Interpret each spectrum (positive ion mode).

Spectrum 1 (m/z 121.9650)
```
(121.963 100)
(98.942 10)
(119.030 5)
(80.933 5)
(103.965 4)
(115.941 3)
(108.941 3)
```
Likely inorganic or metal-containing ion. A better scan would help confirm this. (p = 0.60). Retention 491 s.

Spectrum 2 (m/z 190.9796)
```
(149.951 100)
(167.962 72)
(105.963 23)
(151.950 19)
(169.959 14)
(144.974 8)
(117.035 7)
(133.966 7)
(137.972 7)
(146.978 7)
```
Likely inorganic or metal-containing ion. (p = 0.80). Retention 487 s.

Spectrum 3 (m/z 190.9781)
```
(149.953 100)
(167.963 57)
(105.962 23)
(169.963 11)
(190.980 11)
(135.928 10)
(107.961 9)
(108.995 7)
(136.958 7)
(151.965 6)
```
Likely inorganic or metal-containing ion. (p = 0.80). Retention 488 s.

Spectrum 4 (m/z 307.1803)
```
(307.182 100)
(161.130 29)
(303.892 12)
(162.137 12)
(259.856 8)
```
Composition C20H23N2O+; not identified further. Retention 495 s.

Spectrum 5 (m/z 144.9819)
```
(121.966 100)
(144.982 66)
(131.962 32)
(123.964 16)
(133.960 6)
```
Likely inorganic or metal-containing ion. (p = 0.80). Retention 493 s.

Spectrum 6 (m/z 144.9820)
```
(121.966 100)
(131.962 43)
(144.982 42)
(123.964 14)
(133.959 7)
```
Likely inorganic or metal-containing ion. (p = 0.80). Retention 481 s.

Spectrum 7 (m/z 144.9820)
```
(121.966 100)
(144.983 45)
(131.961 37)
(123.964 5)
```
Likely inorganic or metal-containing ion. (p = 0.80). Retention 494 s.

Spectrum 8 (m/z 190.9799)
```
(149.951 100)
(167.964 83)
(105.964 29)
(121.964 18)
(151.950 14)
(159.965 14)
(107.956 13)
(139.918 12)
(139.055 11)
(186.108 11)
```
Likely inorganic or metal-containing ion. (p = 0.80). Retention 489 s.

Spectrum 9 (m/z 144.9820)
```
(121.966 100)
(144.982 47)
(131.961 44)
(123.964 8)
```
Likely inorganic or metal-containing ion. (p = 0.80). Retention 486 s.

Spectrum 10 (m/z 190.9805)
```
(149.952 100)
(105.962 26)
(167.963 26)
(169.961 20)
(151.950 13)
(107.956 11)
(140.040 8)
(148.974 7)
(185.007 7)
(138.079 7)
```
Likely inorganic or metal-containing ion. (p = 0.80). Retention 484 s.

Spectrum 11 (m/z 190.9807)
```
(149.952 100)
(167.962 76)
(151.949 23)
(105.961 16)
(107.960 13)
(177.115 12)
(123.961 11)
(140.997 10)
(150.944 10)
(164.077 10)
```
Likely inorganic or metal-containing ion. (p = 0.80). Retention 480 s.

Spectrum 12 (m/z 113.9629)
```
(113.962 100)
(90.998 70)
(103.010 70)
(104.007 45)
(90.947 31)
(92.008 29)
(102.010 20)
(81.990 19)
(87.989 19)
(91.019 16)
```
Likely inorganic or metal-containing ion. A better scan would help confirm this. (p = 0.53). Retention 478 s.

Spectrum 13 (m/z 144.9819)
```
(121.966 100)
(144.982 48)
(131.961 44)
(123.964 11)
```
Likely inorganic or metal-containing ion. (p = 0.80). Retention 483 s.

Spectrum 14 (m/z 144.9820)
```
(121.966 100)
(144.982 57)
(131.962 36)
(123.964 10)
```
Likely inorganic or metal-containing ion. (p = 0.80). Retention 488 s.

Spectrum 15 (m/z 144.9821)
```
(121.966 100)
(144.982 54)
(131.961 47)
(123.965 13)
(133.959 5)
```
Likely inorganic or metal-containing ion. (p = 0.80). Retention 485 s.

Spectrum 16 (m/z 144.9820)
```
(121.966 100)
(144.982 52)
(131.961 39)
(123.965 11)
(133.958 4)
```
Likely inorganic or metal-containing ion. (p = 0.80). Retention 495 s.

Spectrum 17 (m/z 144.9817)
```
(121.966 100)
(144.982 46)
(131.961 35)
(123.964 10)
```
Likely inorganic or metal-containing ion. (p = 0.80). Retention 482 s.

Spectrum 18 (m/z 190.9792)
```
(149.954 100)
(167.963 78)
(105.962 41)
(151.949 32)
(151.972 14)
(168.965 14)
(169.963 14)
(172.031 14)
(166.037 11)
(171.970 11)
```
Likely inorganic or metal-containing ion. (p = 0.80). Retention 485 s.

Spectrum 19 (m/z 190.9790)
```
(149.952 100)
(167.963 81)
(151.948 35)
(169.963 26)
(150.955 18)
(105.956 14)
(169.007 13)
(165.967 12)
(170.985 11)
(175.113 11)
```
Likely inorganic or metal-containing ion. A better scan would help confirm this. (p = 0.78). Retention 482 s.

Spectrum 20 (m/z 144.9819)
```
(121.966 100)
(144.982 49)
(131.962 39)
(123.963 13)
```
Likely inorganic or metal-containing ion. (p = 0.80). Retention 479 s.

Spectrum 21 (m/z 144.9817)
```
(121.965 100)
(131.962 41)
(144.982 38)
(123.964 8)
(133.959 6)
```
Likely inorganic or metal-containing ion. (p = 0.80). Retention 489 s.

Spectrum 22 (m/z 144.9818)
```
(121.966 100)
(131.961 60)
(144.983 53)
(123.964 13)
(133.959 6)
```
Likely inorganic or metal-containing ion. (p = 0.80). Retention 491 s.

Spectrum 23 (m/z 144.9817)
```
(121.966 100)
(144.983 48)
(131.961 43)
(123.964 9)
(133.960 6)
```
Likely inorganic or metal-containing ion. (p = 0.80). Retention 481 s.

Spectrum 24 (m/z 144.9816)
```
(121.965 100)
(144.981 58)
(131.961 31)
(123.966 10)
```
Likely inorganic or metal-containing ion. (p = 0.80). Retention 492 s.

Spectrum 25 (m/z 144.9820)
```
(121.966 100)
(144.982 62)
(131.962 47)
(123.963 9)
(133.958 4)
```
Likely inorganic or metal-containing ion. (p = 0.80). Retention 490 s.

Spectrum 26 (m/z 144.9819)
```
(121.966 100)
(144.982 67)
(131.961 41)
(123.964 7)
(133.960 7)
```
Likely inorganic or metal-containing ion. (p = 0.80). Retention 487 s.

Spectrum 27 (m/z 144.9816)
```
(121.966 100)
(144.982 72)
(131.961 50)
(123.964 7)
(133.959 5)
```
Likely inorganic or metal-containing ion. (p = 0.80). Retention 479 s.

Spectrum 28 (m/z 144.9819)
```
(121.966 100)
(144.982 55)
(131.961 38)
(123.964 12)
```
Likely inorganic or metal-containing ion. (p = 0.80). Retention 490 s.

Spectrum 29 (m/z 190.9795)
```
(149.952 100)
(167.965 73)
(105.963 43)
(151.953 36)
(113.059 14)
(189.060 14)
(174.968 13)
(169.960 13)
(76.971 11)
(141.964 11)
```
Likely inorganic or metal-containing ion. A better scan would help confirm this. (p = 0.78). Retention 488 s.

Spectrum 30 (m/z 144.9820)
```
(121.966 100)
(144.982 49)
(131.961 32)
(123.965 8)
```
Likely inorganic or metal-containing ion. (p = 0.80). Retention 480 s.

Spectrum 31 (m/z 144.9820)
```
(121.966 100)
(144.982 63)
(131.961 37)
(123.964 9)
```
Likely inorganic or metal-containing ion. (p = 0.80). Retention 484 s.

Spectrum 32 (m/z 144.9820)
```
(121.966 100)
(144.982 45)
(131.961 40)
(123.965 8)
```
Likely inorganic or metal-containing ion. (p = 0.80). Retention 486 s.

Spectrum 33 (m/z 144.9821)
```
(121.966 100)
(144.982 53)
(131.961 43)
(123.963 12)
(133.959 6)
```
Likely inorganic or metal-containing ion. (p = 0.80). Retention 484 s.

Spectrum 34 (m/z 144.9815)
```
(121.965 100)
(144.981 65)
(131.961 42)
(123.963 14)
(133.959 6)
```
Likely inorganic or metal-containing ion. (p = 0.80). Retention 478 s.

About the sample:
Sample origin: Citrus sinensis
Instrument: maXis 4G
This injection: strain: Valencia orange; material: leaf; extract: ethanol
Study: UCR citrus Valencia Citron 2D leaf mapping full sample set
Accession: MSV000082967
